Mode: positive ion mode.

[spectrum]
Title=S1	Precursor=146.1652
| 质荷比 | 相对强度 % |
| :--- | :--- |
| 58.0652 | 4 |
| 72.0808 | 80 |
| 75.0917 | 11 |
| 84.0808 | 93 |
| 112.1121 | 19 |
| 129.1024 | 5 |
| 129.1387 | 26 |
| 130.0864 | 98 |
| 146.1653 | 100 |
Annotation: [M+H]+ of C7H19N3: spermidine, NCCCCNCCCN.

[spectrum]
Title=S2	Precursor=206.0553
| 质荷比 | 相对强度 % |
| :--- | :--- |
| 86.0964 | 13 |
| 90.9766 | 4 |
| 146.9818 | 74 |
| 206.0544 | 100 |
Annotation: [M+Na]+ of C5H14NO4P, probably Phosphocholine, C[N+](C)(C)CCOP(=O)([O-])O.
Peak assignments: 206.0544: C5H14NNaO4P+ (precursor); 146.9818: C2H5NaO4P+ (loss of C3H9N); 86.0964: C5H12N+
Possible structures for C5H14NO4P [M+Na]+ (probability): Phosphocholine, C[N+](C)(C)CCOP(=O)([O-])O: 0.74; other: 0.26

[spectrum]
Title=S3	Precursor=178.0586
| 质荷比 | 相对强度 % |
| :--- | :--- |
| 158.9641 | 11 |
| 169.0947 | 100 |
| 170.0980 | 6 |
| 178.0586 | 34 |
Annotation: The ion is C6H9N3NaO2+. A better scan would help confirm this. Some main peaks are unassigned, so the spectrum may be mixed.

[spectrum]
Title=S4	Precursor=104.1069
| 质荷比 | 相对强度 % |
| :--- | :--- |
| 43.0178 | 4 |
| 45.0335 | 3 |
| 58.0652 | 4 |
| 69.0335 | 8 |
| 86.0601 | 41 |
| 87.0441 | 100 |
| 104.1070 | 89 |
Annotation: The ion is C5H14NO+. A better scan would help confirm this.

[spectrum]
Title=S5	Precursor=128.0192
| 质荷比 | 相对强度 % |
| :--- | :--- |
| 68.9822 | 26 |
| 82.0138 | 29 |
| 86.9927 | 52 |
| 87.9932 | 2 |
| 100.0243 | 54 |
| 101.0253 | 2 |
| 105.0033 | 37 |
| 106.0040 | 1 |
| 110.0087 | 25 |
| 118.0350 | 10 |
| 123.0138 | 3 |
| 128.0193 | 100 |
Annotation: Likely magnesium adduct ion: MgC3H6NO3+.

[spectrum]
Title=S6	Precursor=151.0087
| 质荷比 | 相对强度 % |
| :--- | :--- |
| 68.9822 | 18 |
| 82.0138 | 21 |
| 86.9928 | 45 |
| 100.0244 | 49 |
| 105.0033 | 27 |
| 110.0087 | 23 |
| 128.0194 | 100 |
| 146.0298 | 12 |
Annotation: Likely magnesium adduct ion: MgC3H6NO3Na+.

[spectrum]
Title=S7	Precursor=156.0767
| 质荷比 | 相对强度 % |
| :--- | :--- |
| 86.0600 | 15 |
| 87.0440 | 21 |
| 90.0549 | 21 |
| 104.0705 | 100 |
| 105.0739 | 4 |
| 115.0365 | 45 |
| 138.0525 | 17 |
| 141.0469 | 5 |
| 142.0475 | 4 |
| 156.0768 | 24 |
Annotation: Likely formula C6H9N3O2 ([M+H]+, ion C6H10N3O2+).

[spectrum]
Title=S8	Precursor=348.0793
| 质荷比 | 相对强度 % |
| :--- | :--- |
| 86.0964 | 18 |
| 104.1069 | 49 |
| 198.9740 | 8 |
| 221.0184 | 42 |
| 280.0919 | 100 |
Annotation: By mass alone: 104.1069 C5H14NO+, 86.0964 C5H12N+. Possible markers: 104.1069 (choline), 86.0964 (leucine or isoleucine immonium).

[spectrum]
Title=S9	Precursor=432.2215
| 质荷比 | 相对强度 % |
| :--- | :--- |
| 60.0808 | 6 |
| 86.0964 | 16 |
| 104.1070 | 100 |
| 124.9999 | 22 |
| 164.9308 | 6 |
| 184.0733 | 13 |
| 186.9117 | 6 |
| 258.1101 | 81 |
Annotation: Candidate ion formulas, none certain: C20H34NO9+ (score 0.10, explains 75%). By mass alone: 104.1070 C5H14NO+, 86.0964 C5H12N+, 60.0808 C3H10N+. Possible markers: 104.1070 (choline).

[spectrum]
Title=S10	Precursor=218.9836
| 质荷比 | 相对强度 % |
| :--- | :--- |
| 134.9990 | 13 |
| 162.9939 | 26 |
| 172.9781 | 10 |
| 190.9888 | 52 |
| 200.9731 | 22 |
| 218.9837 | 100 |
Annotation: Best ion formula, uncertain: C7H4N2NaO3S+. The call may need more than this one scan.
Peak assignments: 218.9837: C7H4N2NaO3S+ (precursor); 190.9888: C6H4N2NaO2S+ (loss of CO); 162.9939: C5H4N2NaOS+ (loss of C2O2); 134.9990: C4H4N2NaS+ (loss of C3O3)

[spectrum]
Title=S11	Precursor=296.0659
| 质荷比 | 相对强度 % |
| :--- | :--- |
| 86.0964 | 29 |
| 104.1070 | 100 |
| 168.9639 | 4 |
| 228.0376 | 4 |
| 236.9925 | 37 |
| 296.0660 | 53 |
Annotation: [M+K]+ of C8H20NO6P, probably Glycero-3-phosphocholine, C[N+](C)(C)CCOP(=O)([O-])OCC(O)CO. Class: Glycerophospholipids.
Peak assignments: 296.0660: C8H20KNO6P+ (precursor); 236.9925: C5H11KO6P+ (piece *CCOP(=O)([O-])OCC(O)CO); 104.1070: C5H14NO+ choline; 86.0964: C5H12N+
Possible structures for C8H20NO6P [M+K]+ (probability): Glycero-3-phosphocholine, C[N+](C)(C)CCOP(=O)([O-])OCC(O)CO: 0.87; other: 0.13

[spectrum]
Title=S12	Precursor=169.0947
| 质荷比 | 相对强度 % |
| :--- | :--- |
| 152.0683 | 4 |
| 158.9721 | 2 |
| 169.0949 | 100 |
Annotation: Likely formula C6H14N2O2 ([M+Na]+, ion C6H14N2NaO2+). A better scan would help confirm this.
Peak assignments: 169.0949: C6H14N2NaO2+ (precursor); 152.0683: C6H11NNaO2+ (loss of NH3)

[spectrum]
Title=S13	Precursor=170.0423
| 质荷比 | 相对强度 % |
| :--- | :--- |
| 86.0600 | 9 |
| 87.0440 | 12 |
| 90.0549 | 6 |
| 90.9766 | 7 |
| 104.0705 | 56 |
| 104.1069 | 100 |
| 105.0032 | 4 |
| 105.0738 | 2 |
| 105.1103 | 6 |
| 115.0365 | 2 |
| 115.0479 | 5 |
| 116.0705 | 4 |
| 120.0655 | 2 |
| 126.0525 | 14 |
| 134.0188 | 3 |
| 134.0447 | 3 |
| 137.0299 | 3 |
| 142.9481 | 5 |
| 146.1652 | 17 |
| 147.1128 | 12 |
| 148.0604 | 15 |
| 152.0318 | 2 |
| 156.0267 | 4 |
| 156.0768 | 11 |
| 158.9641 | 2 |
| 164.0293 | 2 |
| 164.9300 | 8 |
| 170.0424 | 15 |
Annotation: The ion is C5H9NNaO4+. Another ion of the same compound would help confirm this. Some main peaks are unassigned, so the spectrum may be mixed.

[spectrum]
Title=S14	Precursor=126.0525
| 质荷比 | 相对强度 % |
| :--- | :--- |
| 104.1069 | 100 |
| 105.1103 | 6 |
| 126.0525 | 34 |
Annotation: The ion is C4H9NNaO2+. Another ion of the same compound would help confirm this. Some main peaks are unassigned, so the spectrum may be mixed.

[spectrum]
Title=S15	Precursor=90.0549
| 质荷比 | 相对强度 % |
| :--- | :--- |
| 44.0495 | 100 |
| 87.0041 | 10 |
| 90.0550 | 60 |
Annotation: Likely formula C3H7NO2 ([M+H]+, ion C3H8NO2+).
Peak assignments: 90.0550: C3H8NO2+ (precursor); 44.0495: C2H6N+ (loss of CH2O2)
Possible structures for C3H7NO2 [M+H]+ (probability): Alanine, CC(N)C(=O)O: 0.29; Sarcosine, CNCC(=O)O: 0.12; other: 0.59

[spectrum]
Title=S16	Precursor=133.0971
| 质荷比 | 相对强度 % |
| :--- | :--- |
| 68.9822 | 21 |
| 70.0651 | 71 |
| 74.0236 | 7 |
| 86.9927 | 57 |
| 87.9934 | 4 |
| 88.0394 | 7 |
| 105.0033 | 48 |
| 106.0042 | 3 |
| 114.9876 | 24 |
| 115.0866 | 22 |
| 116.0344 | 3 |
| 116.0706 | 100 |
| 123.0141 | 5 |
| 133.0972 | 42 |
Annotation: [M+H]+ of C5H12N2O2; a weak lead is Ornithine, NCCCC(N)C(=O)O or something close to it.
Peak assignments: 133.0972: C5H13N2O2+ (precursor); 116.0706: C5H10NO2+ (loss of NH3); 115.0866: C5H11N2O+ (loss of H2O); 88.0394: C3H6NO2+ (loss of C2H7N); 74.0236: C2H4NO2+ (loss of C3H9N); 70.0651: C4H8N+ (loss of CH5NO2)
Possible structures for C5H12N2O2 [M+H]+ (probability): Ornithine, NCCCC(N)C(=O)O: 0.41; other: 0.59

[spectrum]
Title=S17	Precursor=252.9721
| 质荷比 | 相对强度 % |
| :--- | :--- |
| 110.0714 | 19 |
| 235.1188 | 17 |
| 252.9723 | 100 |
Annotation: The ion is C6H7KNaO7+. Another ion of the same compound would help confirm this.

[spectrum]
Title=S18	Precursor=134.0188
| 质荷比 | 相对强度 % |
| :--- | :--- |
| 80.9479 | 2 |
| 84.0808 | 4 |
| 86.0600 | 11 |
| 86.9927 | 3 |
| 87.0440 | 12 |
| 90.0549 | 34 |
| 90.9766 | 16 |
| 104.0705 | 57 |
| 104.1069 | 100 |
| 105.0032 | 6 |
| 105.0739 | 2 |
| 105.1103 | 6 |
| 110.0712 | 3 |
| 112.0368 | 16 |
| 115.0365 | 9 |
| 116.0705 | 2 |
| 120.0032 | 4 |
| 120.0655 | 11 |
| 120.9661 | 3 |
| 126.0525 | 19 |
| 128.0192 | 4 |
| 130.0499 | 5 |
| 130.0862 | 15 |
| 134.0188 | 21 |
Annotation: Unknown.

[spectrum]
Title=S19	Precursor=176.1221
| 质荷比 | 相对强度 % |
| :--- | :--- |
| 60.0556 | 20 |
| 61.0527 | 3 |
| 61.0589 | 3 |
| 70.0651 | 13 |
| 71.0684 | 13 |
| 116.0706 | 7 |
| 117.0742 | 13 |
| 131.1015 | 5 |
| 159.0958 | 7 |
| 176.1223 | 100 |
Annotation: Tentatively Arginine, NC(N)=NCCCC(N)C(=O)O (C6H14N4O2, [M+H]+). The selected precursor is its M+1 isotope peak.
